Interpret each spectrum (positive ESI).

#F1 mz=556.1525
{mz 81.0266 abund 119 / mz 112.0910 abund 134 / mz 116.0742 abund 115 / mz 127.0366 abund 123 / mz 127.0459 abund 101 / mz 129.0932 abund 107 / mz 130.9452 abund 115 / mz 136.0589 abund 999 / mz 137.0606 abund 177 / mz 145.0506 abund 140 C7H5N4+ / mz 149.9979 abund 101 / mz 152.0525 abund 113 / mz 153.0616 abund 130 / mz 164.1739 abund 146 / mz 167.0777 abund 119 / mz 169.1087 abund 113 / mz 177.0430 abund 113 / mz 188.0645 abund 134 / mz 196.0152 abund 105 / mz 196.9598 abund 119 C2H2N2O7P+ / mz 207.0783 abund 162 / mz 218.9457 abund 119 / mz 241.1336 abund 111 / mz 242.1472 abund 115 / mz 245.1384 abund 132 / mz 246.1261 abund 125 / mz 284.0618 abund 103 / mz 319.0942 abund 138 / mz 342.1707 abund 136 / mz 374.0642 abund 107 / mz 410.0431 abund 113 C9H13N7O10P+ / mz 426.1922 abund 132 / mz 442.2225 abund 105 / mz 444.1392 abund 111 / mz 483.2258 abund 144 / mz 535.1775 abund 119}
Annotation: Best ion formula, uncertain: C20H27N7O10P+. This scan alone may not settle the call. (p = 0.63). Retention 160 s.
Candidates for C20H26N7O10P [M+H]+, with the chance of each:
- 0.21 Cc1cn(C2CC(OP(=O)(O)OCC3OC(n4cnc5c(N)ncnc54)CC3O)C(CO)O2)c(=O)[nH]c1=O
- 0.04 Cc1cn(C2CC(O)C(COP(=O)(O)OCC3OC(n4cnc5c(N)ncnc54)CC3O)O2)c(=O)[nH]c1=O
- 0.03 Cc1cn(C2CC(O)C(COP(=O)(O)OC3CC(n4cnc5c(N)ncnc54)OC3CO)O2)c(=O)[nH]c1=O
- 0.03 Cc1cn(C2CC(O)C(COP(=O)(O)OC3CC(n4cnc5cnc(N)nc54)OC3CO)O2)c(=O)[nH]c1=O
- 0.69 something else

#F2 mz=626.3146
{mz 85.0224 abund 117 / mz 86.0594 abund 101 C4H8NO+ / mz 110.0642 abund 135 / mz 127.0873 abund 184 C6H11N2O+ / mz 149.1884 abund 117 / mz 155.0778 abund 184 / mz 171.0759 abund 139 C7H11N2O3+ / mz 189.0864 abund 130 / mz 190.0799 abund 108 / mz 203.1019 abund 112 / mz 208.1087 abund 100 / mz 211.1366 abund 100 / mz 229.0825 abund 98 / mz 240.1379 abund 101 C16H18NO+ / mz 268.1259 abund 125 / mz 284.1159 abund 122 C19H14N3+ / mz 286.1356 abund 999 C7H20N5O7+ / mz 287.1382 abund 125 / mz 295.1207 abund 130 C21H15N2+ / mz 298.0958 abund 100 / mz 312.1199 abund 113 / mz 325.1466 abund 161 / mz 325.1925 abund 117 / mz 327.1204 abund 107 / mz 343.1601 abund 245 / mz 377.2126 abund 98 / mz 381.1896 abund 220 / mz 437.1877 abund 103 / mz 438.2227 abund 123 / mz 443.2355 abund 137 / mz 455.3030 abund 101 C26H39N4O3+ / mz 456.2094 abund 350 / mz 457.2111 abund 314 / mz 500.2418 abund 115 / mz 530.2872 abund 113 C22H40N7O8+ / mz 607.2705 abund 103}
Annotation: Best ion formula, uncertain: C27H44N7O10+. This spectrum alone may not be enough to confirm it. (p = 0.68). Retention 173 s.
Candidates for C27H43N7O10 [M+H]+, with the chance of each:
- 0.11 CC(C)C(N)C(=O)NCC(=O)N1CCCC1C(=O)N1CC(O)CC1C(=O)NCC(=O)N1CCCC1C(=O)NC(CO)C(=O)O (in silico)
- 0.89 something else

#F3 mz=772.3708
{mz 158.8061 abund 62 / mz 183.1471 abund 55 / mz 204.0649 abund 63 C11H10NO3+ / mz 274.1393 abund 57 / mz 318.3035 abund 71 / mz 325.0527 abund 66 / mz 358.1993 abund 202 / mz 414.1885 abund 57 / mz 415.1828 abund 57 / mz 441.1538 abund 59 C13H25N6O11+ / mz 504.0864 abund 58 C16H18N5O14+ / mz 514.2189 abund 61 / mz 530.2279 abund 59 / mz 532.2164 abund 61 / mz 540.1476 abund 57 / mz 579.2991 abund 57 / mz 592.9196 abund 59 / mz 597.2935 abund 60 / mz 601.8695 abund 67 / mz 608.8295 abund 53 / mz 617.6215 abund 60 / mz 623.5891 abund 56 / mz 625.3109 abund 110 / mz 626.3375 abund 55 / mz 628.2043 abund 52 C25H34N5O14+ / mz 641.2710 abund 61 C27H41N6O12+ / mz 649.1584 abund 52 / mz 650.1008 abund 60 / mz 652.5005 abund 56 / mz 683.6358 abund 62 / mz 707.9606 abund 61 / mz 768.3804 abund 52 / mz 769.5057 abund 61 / mz 769.5656 abund 56 / mz 770.8069 abund 65 / mz 772.3693 abund 999 precursor}
Annotation: Ion C33H54N7O14+, likely [M+H]+ of C33H53N7O14; structure open. Likely class: Polypeptides. This scan alone may not settle the call. (p = 0.89). Retention 195 s.

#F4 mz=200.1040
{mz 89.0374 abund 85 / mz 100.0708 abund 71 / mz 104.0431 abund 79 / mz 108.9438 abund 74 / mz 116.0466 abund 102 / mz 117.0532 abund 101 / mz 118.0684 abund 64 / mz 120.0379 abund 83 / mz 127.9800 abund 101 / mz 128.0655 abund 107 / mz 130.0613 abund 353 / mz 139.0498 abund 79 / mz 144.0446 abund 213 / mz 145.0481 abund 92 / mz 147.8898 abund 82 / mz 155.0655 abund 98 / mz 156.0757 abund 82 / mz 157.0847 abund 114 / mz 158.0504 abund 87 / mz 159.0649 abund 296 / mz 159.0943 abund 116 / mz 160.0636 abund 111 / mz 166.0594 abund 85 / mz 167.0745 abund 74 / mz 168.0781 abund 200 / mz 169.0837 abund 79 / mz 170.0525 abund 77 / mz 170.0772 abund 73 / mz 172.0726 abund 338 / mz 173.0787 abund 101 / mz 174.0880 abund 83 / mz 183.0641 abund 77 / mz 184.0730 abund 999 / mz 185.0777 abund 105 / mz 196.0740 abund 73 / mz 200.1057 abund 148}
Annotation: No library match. Ranked ion formulas (unconfirmed): C6H19NO4P+ (44% of fragment height). Mass differences fit C2H4 to 172.0726, CH4O to 168.0781. Retention 235 s.

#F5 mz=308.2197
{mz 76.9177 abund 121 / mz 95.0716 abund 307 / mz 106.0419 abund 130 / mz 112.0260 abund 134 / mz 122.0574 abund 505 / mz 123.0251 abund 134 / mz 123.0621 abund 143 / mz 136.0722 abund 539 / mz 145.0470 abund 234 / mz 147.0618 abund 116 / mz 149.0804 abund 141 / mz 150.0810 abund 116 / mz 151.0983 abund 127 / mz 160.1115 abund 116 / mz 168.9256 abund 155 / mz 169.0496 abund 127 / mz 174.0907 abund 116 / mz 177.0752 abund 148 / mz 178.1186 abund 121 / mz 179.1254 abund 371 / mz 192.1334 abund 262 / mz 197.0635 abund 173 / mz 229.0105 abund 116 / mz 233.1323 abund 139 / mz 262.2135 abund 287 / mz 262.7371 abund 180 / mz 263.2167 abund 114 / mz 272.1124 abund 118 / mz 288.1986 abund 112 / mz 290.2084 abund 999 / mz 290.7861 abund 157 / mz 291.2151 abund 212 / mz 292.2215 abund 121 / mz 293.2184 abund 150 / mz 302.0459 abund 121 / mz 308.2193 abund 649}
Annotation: Best ion formula, uncertain: C18H30NO3+. This scan alone may not settle the call. Much of the strong signal is not assigned to this ion. Retention 276 s.

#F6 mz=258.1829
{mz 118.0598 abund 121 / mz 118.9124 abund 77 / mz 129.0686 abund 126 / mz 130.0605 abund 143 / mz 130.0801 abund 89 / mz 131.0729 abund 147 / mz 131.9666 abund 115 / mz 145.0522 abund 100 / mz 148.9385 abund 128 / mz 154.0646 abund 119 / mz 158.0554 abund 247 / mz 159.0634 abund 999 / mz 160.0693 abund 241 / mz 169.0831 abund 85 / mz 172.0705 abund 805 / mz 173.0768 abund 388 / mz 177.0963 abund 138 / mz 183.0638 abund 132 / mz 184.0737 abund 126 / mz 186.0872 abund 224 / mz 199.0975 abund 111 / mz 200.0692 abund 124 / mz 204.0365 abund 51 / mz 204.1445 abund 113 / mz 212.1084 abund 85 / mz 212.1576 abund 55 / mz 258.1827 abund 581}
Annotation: Ion formula C17H24NO+; adduct and structure open. This scan alone may not settle the call. Much of the strong signal is not assigned to this ion. Retention 349 s.

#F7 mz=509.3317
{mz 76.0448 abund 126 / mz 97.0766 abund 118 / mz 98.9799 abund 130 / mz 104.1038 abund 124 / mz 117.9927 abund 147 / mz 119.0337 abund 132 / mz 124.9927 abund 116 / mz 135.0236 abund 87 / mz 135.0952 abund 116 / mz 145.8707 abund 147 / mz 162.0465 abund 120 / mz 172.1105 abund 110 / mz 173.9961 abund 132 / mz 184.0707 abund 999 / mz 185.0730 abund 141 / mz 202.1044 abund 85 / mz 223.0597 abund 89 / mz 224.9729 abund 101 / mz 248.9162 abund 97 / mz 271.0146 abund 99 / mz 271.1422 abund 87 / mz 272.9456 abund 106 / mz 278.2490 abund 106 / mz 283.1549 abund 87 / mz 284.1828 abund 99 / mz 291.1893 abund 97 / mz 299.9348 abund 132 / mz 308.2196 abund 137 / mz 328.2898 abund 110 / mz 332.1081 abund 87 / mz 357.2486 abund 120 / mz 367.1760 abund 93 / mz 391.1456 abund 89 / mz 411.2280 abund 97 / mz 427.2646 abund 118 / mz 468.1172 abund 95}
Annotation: Best ion formula, uncertain: C24H50N2O7P+. This scan alone may not settle the call. Retention 376 s.

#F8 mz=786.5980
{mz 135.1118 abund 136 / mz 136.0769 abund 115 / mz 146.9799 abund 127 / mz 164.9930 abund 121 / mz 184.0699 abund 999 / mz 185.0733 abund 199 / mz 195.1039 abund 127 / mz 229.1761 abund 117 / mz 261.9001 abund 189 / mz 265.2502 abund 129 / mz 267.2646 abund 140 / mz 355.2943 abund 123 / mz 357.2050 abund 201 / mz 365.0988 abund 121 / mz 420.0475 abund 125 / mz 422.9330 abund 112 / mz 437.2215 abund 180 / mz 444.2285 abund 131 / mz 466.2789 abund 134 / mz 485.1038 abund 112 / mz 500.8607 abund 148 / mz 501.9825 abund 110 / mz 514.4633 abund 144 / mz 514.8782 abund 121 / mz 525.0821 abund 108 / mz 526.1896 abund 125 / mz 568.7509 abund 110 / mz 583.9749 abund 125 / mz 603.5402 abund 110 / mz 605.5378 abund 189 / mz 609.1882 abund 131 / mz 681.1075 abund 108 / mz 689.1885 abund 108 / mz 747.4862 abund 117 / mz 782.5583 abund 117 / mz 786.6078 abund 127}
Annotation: Best ion formula, uncertain: C44H85NO8P+. Retention 378 s.

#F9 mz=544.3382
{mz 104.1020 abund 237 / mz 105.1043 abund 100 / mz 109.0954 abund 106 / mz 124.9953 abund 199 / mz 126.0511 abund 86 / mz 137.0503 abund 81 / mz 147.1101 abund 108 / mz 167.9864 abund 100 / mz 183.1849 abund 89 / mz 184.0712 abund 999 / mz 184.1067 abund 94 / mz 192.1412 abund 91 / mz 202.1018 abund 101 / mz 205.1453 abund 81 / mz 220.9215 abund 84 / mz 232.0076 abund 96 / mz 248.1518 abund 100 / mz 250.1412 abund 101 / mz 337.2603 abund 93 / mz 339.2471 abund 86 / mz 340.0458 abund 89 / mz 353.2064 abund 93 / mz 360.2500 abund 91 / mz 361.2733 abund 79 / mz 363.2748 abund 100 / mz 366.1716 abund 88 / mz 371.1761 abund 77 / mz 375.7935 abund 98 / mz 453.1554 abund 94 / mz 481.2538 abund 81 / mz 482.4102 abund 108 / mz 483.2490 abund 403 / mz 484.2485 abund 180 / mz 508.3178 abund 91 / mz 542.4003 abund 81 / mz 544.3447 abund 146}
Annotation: Probably LPC 20:4, C28H50NO7P, as [M+H]+. Retention 392 s.

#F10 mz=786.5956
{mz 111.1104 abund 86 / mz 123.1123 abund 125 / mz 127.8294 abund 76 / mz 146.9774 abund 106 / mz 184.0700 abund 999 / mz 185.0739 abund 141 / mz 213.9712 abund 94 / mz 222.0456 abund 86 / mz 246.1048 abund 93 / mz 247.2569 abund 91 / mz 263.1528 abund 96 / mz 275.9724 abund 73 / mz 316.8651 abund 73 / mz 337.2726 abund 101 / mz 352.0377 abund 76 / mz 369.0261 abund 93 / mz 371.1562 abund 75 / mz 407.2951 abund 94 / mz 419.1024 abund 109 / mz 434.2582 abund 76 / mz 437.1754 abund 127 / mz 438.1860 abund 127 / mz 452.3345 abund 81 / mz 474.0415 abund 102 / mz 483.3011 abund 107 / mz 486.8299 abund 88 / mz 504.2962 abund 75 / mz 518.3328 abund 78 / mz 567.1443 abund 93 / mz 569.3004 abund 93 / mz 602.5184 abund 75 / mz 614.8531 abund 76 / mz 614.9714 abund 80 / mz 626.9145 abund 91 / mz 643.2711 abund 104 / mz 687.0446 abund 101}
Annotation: Ion formula C44H85NO8P+; adduct and structure open. This scan alone may not settle the call. Retention 399 s.

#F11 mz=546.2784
{mz 88.0478 abund 139 / mz 95.0793 abund 127 / mz 97.0952 abund 145 / mz 110.0776 abund 150 / mz 111.0790 abund 255 / mz 120.9610 abund 121 / mz 122.0984 abund 136 / mz 124.9953 abund 168 / mz 135.1152 abund 150 / mz 149.1277 abund 132 / mz 151.1055 abund 118 / mz 161.9935 abund 112 / mz 163.0198 abund 110 C3H8NaO6+ / mz 184.0690 abund 384 / mz 185.0707 abund 130 / mz 196.1742 abund 132 / mz 207.9949 abund 999 / mz 208.9948 abund 219 / mz 210.0116 abund 130 C3H10NNaO6P+ / mz 216.0288 abund 112 C11H6NO4+ / mz 232.1801 abund 112 / mz 258.1589 abund 134 / mz 261.2761 abund 125 / mz 264.1954 abund 121 C16H26NO2+ / mz 265.2369 abund 148 / mz 292.2930 abund 116 / mz 324.1323 abund 130 C14H24NNaO4P+ / mz 332.0286 abund 112 / mz 335.2348 abund 181 / mz 339.2857 abund 738 / mz 340.2880 abund 206 / mz 344.2116 abund 134 / mz 435.8089 abund 154 / mz 453.2862 abund 127 / mz 459.2333 abund 132 / mz 459.2949 abund 130}
Annotation: Best ion formula, uncertain: C24H46NNaO9P+. Likely class: Glycerophospholipids. This scan alone may not settle the call. (p = 0.75). Retention 400 s.

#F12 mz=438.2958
{mz 84.0792 abund 106 C5H10N+ / mz 97.0963 abund 113 / mz 112.1123 abund 99 C7H14N+ / mz 124.0171 abund 106 / mz 139.0708 abund 104 / mz 142.0214 abund 76 / mz 150.0737 abund 82 / mz 164.9317 abund 85 / mz 166.9342 abund 93 / mz 169.0936 abund 104 / mz 175.1152 abund 68 / mz 184.0712 abund 188 / mz 184.1737 abund 98 / mz 187.0527 abund 69 / mz 207.0692 abund 87 / mz 248.2364 abund 88 / mz 250.7956 abund 74 / mz 266.2811 abund 999 C18H36N+ / mz 266.7317 abund 66 / mz 267.2841 abund 225 / mz 283.0115 abund 68 / mz 284.2911 abund 263 / mz 285.3036 abund 104 / mz 287.1601 abund 82 C11H28O6P+ / mz 292.9836 abund 76 / mz 297.3038 abund 79 / mz 299.1507 abund 72 / mz 301.1379 abund 79 / mz 304.3019 abund 98 / mz 314.1676 abund 76 / mz 317.1662 abund 109 / mz 335.1833 abund 172 / mz 338.2556 abund 91 / mz 341.2603 abund 74 / mz 382.3111 abund 72 / mz 419.3591 abund 72}
Annotation: Tentatively the lipid LPE O-16:1 (C21H44NO6P, [M+H]+). This scan alone may not settle the call. (p = 0.54). Retention 415 s.

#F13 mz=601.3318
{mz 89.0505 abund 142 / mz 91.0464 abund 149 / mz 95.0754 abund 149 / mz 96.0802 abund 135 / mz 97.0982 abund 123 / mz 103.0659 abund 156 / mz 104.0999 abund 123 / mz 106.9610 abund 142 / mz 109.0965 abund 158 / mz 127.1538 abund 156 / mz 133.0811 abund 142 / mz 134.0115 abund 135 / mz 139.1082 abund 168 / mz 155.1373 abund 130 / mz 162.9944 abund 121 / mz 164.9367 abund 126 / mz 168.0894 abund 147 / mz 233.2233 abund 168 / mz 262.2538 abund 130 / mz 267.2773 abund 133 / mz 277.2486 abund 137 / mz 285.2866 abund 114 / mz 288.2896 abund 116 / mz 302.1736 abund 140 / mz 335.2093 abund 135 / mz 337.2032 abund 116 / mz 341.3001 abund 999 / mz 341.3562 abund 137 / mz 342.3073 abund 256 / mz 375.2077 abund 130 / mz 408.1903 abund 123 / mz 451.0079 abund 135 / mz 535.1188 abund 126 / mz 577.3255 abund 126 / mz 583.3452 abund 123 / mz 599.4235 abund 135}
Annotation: Best ion formula, uncertain: C27H54O12P+. This scan alone may not settle the call. Much of the strong signal is not assigned to this ion. Retention 418 s.

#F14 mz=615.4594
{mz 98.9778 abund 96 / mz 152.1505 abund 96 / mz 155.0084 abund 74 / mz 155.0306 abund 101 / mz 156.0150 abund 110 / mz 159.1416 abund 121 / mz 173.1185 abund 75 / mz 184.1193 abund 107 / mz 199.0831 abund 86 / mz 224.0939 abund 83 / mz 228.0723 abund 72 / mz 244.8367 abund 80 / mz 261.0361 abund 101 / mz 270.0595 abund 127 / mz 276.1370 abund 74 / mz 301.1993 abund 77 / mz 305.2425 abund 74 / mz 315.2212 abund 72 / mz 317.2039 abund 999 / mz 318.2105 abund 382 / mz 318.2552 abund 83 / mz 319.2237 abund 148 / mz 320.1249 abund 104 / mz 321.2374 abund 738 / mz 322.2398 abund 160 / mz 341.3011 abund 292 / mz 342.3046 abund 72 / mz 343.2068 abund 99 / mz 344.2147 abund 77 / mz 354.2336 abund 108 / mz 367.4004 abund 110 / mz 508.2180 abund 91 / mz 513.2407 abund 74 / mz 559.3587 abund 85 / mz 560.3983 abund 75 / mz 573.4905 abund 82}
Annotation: Best ion formula, uncertain: C36H64NaO6+. This scan alone may not settle the call. Much of the strong signal is not assigned to this ion. Retention 429 s.

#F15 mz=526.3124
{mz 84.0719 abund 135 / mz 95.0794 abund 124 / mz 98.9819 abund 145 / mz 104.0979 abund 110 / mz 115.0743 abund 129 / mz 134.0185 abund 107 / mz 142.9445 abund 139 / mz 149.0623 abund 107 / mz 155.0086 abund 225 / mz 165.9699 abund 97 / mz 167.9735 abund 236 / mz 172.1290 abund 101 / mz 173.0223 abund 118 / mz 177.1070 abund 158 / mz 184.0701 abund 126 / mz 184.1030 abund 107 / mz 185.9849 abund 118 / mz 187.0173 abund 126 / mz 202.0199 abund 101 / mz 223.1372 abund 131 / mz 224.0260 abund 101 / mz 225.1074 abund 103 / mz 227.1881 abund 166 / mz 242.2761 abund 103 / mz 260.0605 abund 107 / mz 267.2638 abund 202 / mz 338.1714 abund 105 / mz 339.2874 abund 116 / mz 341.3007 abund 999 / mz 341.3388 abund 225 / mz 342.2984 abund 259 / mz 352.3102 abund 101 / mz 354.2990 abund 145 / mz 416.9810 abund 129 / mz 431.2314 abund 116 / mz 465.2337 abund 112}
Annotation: Best ion formula, uncertain: C24H49NO9P+. Retention 433 s.

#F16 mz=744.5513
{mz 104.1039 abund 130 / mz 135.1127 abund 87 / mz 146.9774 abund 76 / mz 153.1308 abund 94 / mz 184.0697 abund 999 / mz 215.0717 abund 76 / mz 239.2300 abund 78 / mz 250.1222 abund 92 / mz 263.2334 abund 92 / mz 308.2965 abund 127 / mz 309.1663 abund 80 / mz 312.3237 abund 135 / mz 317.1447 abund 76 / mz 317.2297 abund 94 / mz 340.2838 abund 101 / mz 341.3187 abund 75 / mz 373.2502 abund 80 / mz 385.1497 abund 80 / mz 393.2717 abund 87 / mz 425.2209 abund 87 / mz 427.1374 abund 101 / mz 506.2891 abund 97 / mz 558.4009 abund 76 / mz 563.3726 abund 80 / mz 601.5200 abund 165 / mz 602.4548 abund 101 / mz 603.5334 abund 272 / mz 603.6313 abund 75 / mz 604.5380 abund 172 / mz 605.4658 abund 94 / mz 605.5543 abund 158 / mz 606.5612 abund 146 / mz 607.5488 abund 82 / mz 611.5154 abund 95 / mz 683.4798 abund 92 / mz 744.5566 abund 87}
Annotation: Best ion formula, uncertain: C41H79NO8P+. Retention 436 s.

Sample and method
Species named by the depositors: Homo sapiens
Mass spectrometer: maXis
Preparation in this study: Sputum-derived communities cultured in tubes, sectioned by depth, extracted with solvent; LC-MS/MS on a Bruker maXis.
Material: sputum culture section
Dataset: 3D WinCF Tubes
